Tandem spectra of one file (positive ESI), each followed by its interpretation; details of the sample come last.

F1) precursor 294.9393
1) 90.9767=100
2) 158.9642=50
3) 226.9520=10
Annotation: Reads as inorganic or metal-containing ion. tR 11.4 min.

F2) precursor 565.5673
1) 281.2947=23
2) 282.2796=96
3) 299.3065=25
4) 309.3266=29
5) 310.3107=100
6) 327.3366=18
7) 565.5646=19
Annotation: [M+H]+ of C36H72N2O2; probably N-[2-(hexadecanoylamino)ethyl]octadecanamide, CCCCCCCCCCCCCCCCCC(=O)NCCNC(=O)CCCCCCCCCCCCCCC or a near isomer. Class: Fatty Acyls. tR 11.4 min.
Possible structures for C36H72N2O2 [M+H]+ (probability): N-[2-(hexadecanoylamino)ethyl]octadecanamide, CCCCCCCCCCCCCCCCCC(=O)NCCNC(=O)CCCCCCCCCCCCCCC: 0.73; something else: 0.27
Peaks: 281.2947 = C18H37N2+; 282.2796 = C18H36NO+; 299.3065 = C18H39N2O+; 309.3266 = C20H41N2+; 310.3107 = C20H40NO+; 327.3366 = C20H43N2O+; 565.5646 = C36H73N2O2+ precursor

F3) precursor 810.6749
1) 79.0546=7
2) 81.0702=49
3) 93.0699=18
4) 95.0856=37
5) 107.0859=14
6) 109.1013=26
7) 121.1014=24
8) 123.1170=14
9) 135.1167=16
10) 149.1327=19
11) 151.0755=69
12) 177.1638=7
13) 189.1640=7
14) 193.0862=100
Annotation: By mass alone: 149.1327 C11H17+, 135.1167 C10H15+, 123.1170 C9H15+, 121.1014 C9H13+, 109.1013 C8H13+, 107.0859 C8H11+, 95.0856 C7H11+, 93.0699 C7H9+, 81.0702 C6H9+, 79.0546 C6H7+. tR 11.4 min.

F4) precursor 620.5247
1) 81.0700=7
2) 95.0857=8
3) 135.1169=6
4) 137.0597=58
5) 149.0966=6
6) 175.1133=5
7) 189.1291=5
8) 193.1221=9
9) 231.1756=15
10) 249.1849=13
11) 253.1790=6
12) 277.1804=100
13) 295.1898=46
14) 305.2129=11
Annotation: Candidate ion formulas, none certain: C38H70NO5+ (71% of fragment height). The first would be C38H66O5 as [M+NH4]+. Assuming C38H70NO5+: fragment formulas: 295.1898 C17H27O4+, 277.1804 C17H25O3+, 249.1849 C16H25O2+, 193.1221 C12H17O2+, 149.0966 C10H13O+, 137.0597 C8H9O2+, 135.1169 C10H15+, 95.0857 C7H11+, 81.0700 C6H9+. tR 11.4 min.

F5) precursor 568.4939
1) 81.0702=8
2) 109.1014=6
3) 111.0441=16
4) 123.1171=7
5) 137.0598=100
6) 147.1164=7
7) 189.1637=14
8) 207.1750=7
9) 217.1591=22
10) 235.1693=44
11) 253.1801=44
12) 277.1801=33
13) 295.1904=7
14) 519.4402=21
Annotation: Composition C34H66NO5+; not identified further. Class: Carboxylic acids and derivatives. A better scan would help confirm this. tR 11.4 min.
Peaks: 81.0702 = C6H9+; 109.1014 = C8H13+; 111.0441 = C6H7O2+; 123.1171 = C9H15+; 137.0598 = C8H9O2+; 147.1164 = C11H15+; 189.1637 = C14H21+; 207.1750 = C14H23O+; 217.1591 = C15H21O+; 235.1693 = C15H23O2+; 253.1801 = C15H25O3+; 277.1801 = C17H25O3+; 295.1904 = C17H27O4+; 519.4402 = C33H59O4+ loss of CH7NO

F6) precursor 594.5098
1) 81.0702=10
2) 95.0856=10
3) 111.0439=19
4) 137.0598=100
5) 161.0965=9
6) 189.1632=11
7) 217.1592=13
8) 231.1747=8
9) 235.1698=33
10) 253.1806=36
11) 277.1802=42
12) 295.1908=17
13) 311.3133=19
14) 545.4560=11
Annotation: Tentative composition C36H68NO5+. tR 11.5 min.
Peaks: 81.0702 = C6H9+; 95.0856 = C7H11+; 111.0439 = C6H7O2+; 137.0598 = C8H9O2+; 161.0965 = C11H13O+; 189.1632 = C14H21+; 217.1592 = C15H21O+; 231.1747 = C16H23O+; 235.1698 = C15H23O2+; 253.1806 = C15H25O3+; 277.1802 = C17H25O3+; 295.1908 = C17H27O4+; 545.4560 = C35H61O4+ loss of CH7NO

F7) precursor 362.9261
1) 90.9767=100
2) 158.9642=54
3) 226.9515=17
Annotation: Reads as inorganic or metal-containing ion. tR 11.5 min.

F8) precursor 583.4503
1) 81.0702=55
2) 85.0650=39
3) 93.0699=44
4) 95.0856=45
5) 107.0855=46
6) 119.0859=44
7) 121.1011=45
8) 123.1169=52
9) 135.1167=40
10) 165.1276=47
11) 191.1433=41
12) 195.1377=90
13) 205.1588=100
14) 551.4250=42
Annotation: Mass differences fit CH4O to 551.4250. Candidate ion formulas, none certain: C41H59O2+ (100% of fragment height); C33H63N2O4S+ (100% of fragment height). Assuming C41H59O2+: main product ions: 551.4250 C40H55O+, 205.1588 C14H21O+, 195.1377 C12H19O2+, 191.1433 C13H19O+, 165.1276 C11H17O+, 135.1167 C10H15+, 123.1169 C9H15+, 121.1011 C9H13+, 119.0859 C9H11+, 107.0855 C8H11+, 95.0856 C7H11+, 93.0699 C7H9+, 85.0650 C5H9O+, 81.0702 C6H9+. tR 11.5 min.

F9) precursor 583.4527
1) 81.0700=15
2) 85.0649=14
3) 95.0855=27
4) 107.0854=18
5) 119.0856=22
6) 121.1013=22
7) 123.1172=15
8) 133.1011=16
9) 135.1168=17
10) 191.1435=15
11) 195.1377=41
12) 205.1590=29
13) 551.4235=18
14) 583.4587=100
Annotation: Candidate ion formulas, none certain: C41H59O2+ (96% of fragment height). Assuming C41H59O2+: main product ions: 551.4235 C40H55O+, 205.1590 C14H21O+, 195.1377 C12H19O2+, 191.1435 C13H19O+, 135.1168 C10H15+, 133.1011 C10H13+, 123.1172 C9H15+, 121.1013 C9H13+, 119.0856 C9H11+, 107.0854 C8H11+, 95.0855 C7H11+, 85.0649 C5H9O+, 81.0700 C6H9+. tR 11.5 min.

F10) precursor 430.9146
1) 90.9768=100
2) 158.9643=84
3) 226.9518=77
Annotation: Probably not a sample metabolite as such: salt cluster ion, C6H6O12Na7+. tR 11.5 min.

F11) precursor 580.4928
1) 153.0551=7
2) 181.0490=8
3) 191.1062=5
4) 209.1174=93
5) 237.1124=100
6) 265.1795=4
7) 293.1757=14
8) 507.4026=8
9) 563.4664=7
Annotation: Likely formula C35H62O5 ([M+NH4]+, ion C35H66NO5+). tR 11.5 min.
Peaks: 153.0551 = C8H9O3+; 181.0490 = C9H9O4+; 191.1062 = C12H15O2+; 209.1174 = C12H17O3+; 237.1124 = C13H17O4+; 265.1795 = C16H25O3+; 293.1757 = C17H25O4+; 563.4664 = C35H63O5+ loss of NH3

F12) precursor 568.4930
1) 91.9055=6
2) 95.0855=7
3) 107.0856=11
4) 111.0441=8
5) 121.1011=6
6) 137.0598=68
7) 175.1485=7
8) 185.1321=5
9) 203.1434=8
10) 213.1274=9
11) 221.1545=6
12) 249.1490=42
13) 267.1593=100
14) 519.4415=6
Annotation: Tentative composition C34H66NO5+. Class: Carboxylic acids and derivatives. A better scan would help confirm this. tR 11.5 min.
Peaks: 95.0855 = C7H11+; 107.0856 = C8H11+; 111.0441 = C6H7O2+; 121.1011 = C9H13+; 137.0598 = C8H9O2+; 175.1485 = C13H19+; 185.1321 = C14H17+; 203.1434 = C14H19O+; 213.1274 = C15H17O+; 221.1545 = C14H21O2+; 249.1490 = C15H21O3+; 267.1593 = C15H23O4+; 519.4415 = C33H59O4+ loss of CH7NO

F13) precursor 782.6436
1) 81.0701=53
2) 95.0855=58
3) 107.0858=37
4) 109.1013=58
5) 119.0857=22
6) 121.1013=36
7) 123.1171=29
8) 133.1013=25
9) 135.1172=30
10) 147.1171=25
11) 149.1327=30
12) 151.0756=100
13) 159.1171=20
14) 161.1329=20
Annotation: Tentative composition C53H84NO3+. tR 11.5 min.
Possible structures for C53H80O3 [M+NH4]+ (probability): CC(C)=CCCC(C)=CCCC(C)=CCCC(C)=CCCC(C)=CCCC(C)=CCCC(C)=CCCC(C)=CC(O)CC(C)=CCC1=CC(=O)C(C)=C(C)C1=O: 0.11; something else: 0.89
Peaks: 81.0701 = C6H9+; 95.0855 = C7H11+; 107.0858 = C8H11+; 109.1013 = C8H13+; 119.0857 = C9H11+; 121.1013 = C9H13+; 123.1171 = C9H15+; 133.1013 = C10H13+; 135.1172 = C10H15+; 147.1171 = C11H15+; 149.1327 = C11H17+; 151.0756 = C9H11O2+; 159.1171 = C12H15+; 161.1329 = C12H17+

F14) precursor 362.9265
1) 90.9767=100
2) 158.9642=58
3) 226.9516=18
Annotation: Reads as inorganic or metal-containing ion. tR 11.5 min.

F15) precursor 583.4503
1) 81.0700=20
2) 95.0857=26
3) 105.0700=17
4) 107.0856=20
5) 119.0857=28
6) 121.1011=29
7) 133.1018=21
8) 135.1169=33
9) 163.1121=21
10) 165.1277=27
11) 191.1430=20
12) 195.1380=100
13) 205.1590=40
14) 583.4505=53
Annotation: Candidate ion formulas, none certain: C41H59O2+ (100% of fragment height); C33H63N2O4S+ (100% of fragment height). Assuming C41H59O2+: assigned ions: 205.1590 C14H21O+, 195.1380 C12H19O2+, 191.1430 C13H19O+, 165.1277 C11H17O+, 163.1121 C11H15O+, 135.1169 C10H15+, 133.1018 C10H13+, 121.1011 C9H13+, 119.0857 C9H11+, 107.0856 C8H11+, 105.0700 C8H9+, 95.0857 C7H11+, 81.0700 C6H9+. tR 11.6 min.

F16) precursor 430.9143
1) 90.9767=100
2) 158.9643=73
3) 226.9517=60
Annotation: Probably not a sample metabolite as such: salt cluster ion, C6H6O12Na7+. tR 11.6 min.

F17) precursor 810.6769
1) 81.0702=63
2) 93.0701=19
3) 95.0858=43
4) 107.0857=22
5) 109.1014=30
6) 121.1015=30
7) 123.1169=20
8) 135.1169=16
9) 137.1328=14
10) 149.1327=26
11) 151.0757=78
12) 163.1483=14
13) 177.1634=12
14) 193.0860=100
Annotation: By mass alone: 163.1483 C12H19+, 151.0757 C9H11O2+, 149.1327 C11H17+, 137.1328 C10H17+, 135.1169 C10H15+, 123.1169 C9H15+, 121.1015 C9H13+, 109.1014 C8H13+, 107.0857 C8H11+, 95.0858 C7H11+, 93.0701 C7H9+, 81.0702 C6H9+. tR 11.6 min.

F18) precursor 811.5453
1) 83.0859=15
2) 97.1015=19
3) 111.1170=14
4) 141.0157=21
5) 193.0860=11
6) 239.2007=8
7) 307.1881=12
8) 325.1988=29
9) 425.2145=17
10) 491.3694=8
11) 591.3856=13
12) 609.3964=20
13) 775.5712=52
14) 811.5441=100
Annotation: By mass alone: 111.1170 C8H15+, 97.1015 C7H13+, 83.0859 C6H11+. tR 11.6 min.

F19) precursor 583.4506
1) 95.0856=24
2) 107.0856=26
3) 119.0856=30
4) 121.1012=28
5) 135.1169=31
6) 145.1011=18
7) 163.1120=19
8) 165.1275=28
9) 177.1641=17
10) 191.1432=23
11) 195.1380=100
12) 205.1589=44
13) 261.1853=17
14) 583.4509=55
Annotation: Candidate ion formulas, none certain: C41H59O2+ (100% of fragment height); C33H63N2O4S+ (100% of fragment height). Assuming C41H59O2+: peaks explained: 261.1853 C17H25O2+, 205.1589 C14H21O+, 195.1380 C12H19O2+, 191.1432 C13H19O+, 177.1641 C13H21+, 165.1275 C11H17O+, 163.1120 C11H15O+, 145.1011 C11H13+, 135.1169 C10H15+, 121.1012 C9H13+, 119.0856 C9H11+, 107.0856 C8H11+, 95.0856 C7H11+. tR 11.6 min.

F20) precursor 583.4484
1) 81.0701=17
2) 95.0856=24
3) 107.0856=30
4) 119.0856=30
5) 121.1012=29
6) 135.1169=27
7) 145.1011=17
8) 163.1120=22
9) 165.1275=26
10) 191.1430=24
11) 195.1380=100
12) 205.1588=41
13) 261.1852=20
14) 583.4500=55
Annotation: By mass alone: 165.1275 C11H17O+, 163.1120 C11H15O+, 145.1011 C11H13+, 135.1169 C10H15+, 121.1012 C9H13+, 119.0856 C9H11+, 107.0856 C8H11+, 95.0856 C7H11+, 81.0701 C6H9+. Candidate ion formulas, none certain: C36H59N2O4+ (96% of fragment height). tR 11.7 min.

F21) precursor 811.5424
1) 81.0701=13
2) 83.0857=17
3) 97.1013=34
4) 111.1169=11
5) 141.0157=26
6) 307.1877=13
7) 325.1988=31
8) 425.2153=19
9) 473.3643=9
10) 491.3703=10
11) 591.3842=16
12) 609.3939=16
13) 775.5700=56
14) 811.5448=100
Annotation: By mass alone: 111.1169 C8H15+, 97.1013 C7H13+, 83.0857 C6H11+, 81.0701 C6H9+. tR 11.7 min.

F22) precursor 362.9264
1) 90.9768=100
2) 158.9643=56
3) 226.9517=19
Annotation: Reads as inorganic or metal-containing ion. tR 11.7 min.

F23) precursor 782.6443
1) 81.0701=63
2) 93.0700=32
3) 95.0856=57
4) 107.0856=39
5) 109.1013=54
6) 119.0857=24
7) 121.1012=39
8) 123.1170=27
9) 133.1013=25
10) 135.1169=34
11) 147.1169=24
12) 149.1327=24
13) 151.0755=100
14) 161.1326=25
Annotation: Tentative composition C53H84NO3+. tR 11.7 min.
Possible structures for C53H80O3 [M+NH4]+ (probability): CC(C)=CCCC(C)=CCCC(C)=CCCC(C)=CCCC(C)=CCCC(C)=CCCC(C)=CCCC(C)=CC(O)CC(C)=CCC1=CC(=O)C(C)=C(C)C1=O: 0.11; something else: 0.89
Peaks: 81.0701 = C6H9+; 93.0700 = C7H9+; 95.0856 = C7H11+; 107.0856 = C8H11+; 109.1013 = C8H13+; 119.0857 = C9H11+; 121.1012 = C9H13+; 123.1170 = C9H15+; 133.1013 = C10H13+; 135.1169 = C10H15+; 147.1169 = C11H15+; 149.1327 = C11H17+; 151.0755 = C9H11O2+; 161.1326 = C12H17+

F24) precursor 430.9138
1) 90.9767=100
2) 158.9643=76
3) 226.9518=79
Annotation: Probably not a sample metabolite as such: salt cluster ion, C6H6O12Na7+. tR 11.7 min.

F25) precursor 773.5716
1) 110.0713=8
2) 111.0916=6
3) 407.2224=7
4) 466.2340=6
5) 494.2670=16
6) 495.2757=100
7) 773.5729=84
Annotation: By mass alone: 111.0916 C6H11N2+, 110.0713 C5H8N3+. tR 11.7 min.

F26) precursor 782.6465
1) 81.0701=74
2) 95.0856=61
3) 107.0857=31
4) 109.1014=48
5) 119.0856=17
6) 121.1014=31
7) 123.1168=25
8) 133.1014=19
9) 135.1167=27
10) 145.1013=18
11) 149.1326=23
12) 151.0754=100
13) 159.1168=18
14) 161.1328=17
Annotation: Tentative composition C53H84NO3+. tR 11.8 min.
Possible structures for C53H80O3 [M+NH4]+ (probability): CC(C)=CCCC(C)=CCCC(C)=CCCC(C)=CCCC(C)=CCCC(C)=CCCC(C)=CCCC(C)=CC(O)CC(C)=CCC1=CC(=O)C(C)=C(C)C1=O: 0.10; something else: 0.90
Peaks: 81.0701 = C6H9+; 95.0856 = C7H11+; 107.0857 = C8H11+; 109.1014 = C8H13+; 119.0856 = C9H11+; 121.1014 = C9H13+; 123.1168 = C9H15+; 133.1014 = C10H13+; 135.1167 = C10H15+; 145.1013 = C11H13+; 149.1326 = C11H17+; 151.0754 = C9H11O2+; 159.1168 = C12H15+; 161.1328 = C12H17+

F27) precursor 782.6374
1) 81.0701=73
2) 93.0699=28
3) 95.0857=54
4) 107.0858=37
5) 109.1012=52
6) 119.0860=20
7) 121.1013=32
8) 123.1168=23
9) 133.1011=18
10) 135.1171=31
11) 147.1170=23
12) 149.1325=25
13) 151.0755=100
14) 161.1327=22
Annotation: By mass alone: 161.1327 C12H17+, 149.1325 C11H17+, 147.1170 C11H15+, 135.1171 C10H15+, 133.1011 C10H13+, 123.1168 C9H15+, 121.1013 C9H13+, 119.0860 C9H11+, 109.1012 C8H13+, 107.0858 C8H11+, 95.0857 C7H11+, 93.0699 C7H9+, 81.0701 C6H9+. tR 11.8 min.

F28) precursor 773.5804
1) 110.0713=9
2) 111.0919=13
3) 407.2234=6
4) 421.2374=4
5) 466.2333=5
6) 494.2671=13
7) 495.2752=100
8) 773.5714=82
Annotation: By mass alone: 111.0919 C6H11N2+, 110.0713 C5H8N3+. tR 11.8 min.

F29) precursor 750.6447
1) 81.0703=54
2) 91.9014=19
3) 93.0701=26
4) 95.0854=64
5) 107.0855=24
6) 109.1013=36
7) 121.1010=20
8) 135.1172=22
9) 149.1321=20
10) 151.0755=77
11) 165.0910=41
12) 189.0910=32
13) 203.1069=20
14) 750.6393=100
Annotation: By mass alone: 149.1321 C11H17+, 135.1172 C10H15+, 121.1010 C9H13+, 109.1013 C8H13+, 107.0855 C8H11+, 95.0854 C7H11+, 93.0701 C7H9+, 81.0703 C6H9+. Candidate ion formulas, none certain: C42H88NO9+ (84% of fragment height). tR 11.8 min.

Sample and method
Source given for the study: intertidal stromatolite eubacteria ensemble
Acquired on: Q Exactive
Preparation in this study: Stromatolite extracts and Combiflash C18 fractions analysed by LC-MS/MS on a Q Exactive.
Sample metadata: setting: intertidal pool
Project: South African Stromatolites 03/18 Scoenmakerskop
